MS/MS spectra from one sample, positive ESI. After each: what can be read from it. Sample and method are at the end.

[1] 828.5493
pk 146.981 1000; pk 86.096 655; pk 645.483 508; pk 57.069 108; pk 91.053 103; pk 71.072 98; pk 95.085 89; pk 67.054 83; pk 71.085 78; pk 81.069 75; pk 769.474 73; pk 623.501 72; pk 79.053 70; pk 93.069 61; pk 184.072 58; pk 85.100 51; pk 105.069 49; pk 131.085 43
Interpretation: C46H80NNaO8P+; most likely C46H80NO8P as [M+Na]+. No structure assigned. Likely class: Glycerophospholipids. (p = 0.82). Elutes at 760 s.
Peak assignments: m/z 769.474 C43H71NaO8P+ (C3H9N lost); m/z 146.981 C2H5NaO4P+; m/z 131.085 C10H11+; m/z 105.069 C8H9+; m/z 95.085 C7H11+; m/z 93.069 C7H9+; m/z 91.053 C7H7+; m/z 86.096 C5H12N+; m/z 85.100 C6H13+; m/z 81.069 C6H9+; m/z 79.053 C6H7+; m/z 71.085 C5H11+; m/z 67.054 C5H7+; m/z 57.069 C4H9+

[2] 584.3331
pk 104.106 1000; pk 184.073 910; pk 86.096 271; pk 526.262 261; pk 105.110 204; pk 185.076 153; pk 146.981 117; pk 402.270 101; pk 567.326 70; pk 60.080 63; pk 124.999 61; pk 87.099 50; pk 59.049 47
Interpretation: A weak lead: LPC 22:6;O, C30H50NO8P, [M+H]+. (p = 0.57). Elutes at 761 s.
Peak assignments: m/z 184.073 C5H15NO4P+; m/z 124.999 C2H6O4P+; m/z 104.106 C5H14NO+; m/z 86.096 C5H12N+; m/z 60.080 C3H10N+; m/z 59.049 C3H7O+

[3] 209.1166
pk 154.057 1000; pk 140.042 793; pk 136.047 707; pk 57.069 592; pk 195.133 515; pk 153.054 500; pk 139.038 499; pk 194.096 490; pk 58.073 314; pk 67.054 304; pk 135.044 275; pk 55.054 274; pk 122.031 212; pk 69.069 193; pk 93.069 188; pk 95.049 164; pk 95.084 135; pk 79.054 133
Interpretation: Tentative composition C12H17O3+. Much of the strong signal is not assigned to this ion. Elutes at 761 s.

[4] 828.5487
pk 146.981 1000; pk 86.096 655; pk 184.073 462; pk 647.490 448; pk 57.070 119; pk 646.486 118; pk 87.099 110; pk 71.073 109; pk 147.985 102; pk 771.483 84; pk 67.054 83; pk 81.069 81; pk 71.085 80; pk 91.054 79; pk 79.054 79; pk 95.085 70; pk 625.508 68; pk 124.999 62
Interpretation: C46H80NNaO8P+; most likely C46H80NO8P as [M+Na]+. No structure assigned. Likely class: Glycerophospholipids. (p = 0.82). Elutes at 762 s.
Peak assignments: m/z 146.981 C2H5NaO4P+; m/z 95.085 C7H11+; m/z 91.054 C7H7+; m/z 86.096 C5H12N+; m/z 81.069 C6H9+; m/z 79.054 C6H7+; m/z 71.085 C5H11+; m/z 67.054 C5H7+; m/z 57.070 C4H9+

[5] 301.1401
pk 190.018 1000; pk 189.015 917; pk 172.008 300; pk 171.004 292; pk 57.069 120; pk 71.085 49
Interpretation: Composition C16H22NaO4+; not identified further. Likely class: Benzene and substituted derivatives. (p = 0.97). Elutes at 766 s.
Peak assignments: m/z 189.015 C8H6NaO4+ (C8H16 lost); m/z 71.085 C5H11+; m/z 57.069 C4H9+

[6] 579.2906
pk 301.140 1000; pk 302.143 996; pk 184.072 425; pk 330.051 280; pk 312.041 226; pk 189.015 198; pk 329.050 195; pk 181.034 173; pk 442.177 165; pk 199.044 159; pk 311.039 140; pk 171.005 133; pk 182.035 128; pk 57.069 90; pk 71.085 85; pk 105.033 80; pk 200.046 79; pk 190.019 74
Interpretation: Fragments with one fitting formula: 71.085 C5H11+, 57.069 C4H9+. No formula scored well. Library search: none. Elutes at 767 s.

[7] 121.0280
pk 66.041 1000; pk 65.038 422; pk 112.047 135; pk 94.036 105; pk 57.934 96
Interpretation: Composition C7H5O2+; not identified further. Much of the strong signal is not assigned to this ion. Elutes at 767 s.

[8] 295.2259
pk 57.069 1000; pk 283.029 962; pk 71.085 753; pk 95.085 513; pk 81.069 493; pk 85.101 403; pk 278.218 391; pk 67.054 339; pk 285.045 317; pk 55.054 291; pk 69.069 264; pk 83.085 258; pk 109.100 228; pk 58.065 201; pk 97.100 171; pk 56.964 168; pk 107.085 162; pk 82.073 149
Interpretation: Tentative composition C18H31O3+. (p = 0.53). Elutes at 769 s.
Peak assignments: m/z 109.100 C8H13+ (C10H18O3 lost); m/z 107.085 C8H11+ (C10H20O3 lost); m/z 97.100 C7H13+ (C11H18O3 lost); m/z 95.085 C7H11+; m/z 85.101 C6H13+; m/z 83.085 C6H11+; m/z 81.069 C6H9+; m/z 71.085 C5H11+; m/z 69.069 C5H9+; m/z 67.054 C5H7+; m/z 57.069 C4H9+; m/z 55.054 C4H7+

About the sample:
Species: Homo sapiens
Instrument: Orbitrap Fusion Lumos
Study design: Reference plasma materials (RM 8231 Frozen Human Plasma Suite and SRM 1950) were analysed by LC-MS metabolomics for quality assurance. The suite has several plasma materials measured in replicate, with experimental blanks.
Group: suite 3 material C
Extract: cold ethanol protein precipitation
Method: C18 HSS T3, positive mode
Material: plasma (NIST RM 8231 suite)
Data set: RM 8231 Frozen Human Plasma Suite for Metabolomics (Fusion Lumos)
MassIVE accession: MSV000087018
